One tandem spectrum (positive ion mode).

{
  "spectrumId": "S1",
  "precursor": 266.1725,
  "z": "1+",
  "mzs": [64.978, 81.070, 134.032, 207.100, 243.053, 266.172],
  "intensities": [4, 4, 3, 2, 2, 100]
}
The ion is C13H25NNaO3+. This ion alone may not settle the call. RT = 30.7 min

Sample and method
Instrument: Q Exactive Plus
This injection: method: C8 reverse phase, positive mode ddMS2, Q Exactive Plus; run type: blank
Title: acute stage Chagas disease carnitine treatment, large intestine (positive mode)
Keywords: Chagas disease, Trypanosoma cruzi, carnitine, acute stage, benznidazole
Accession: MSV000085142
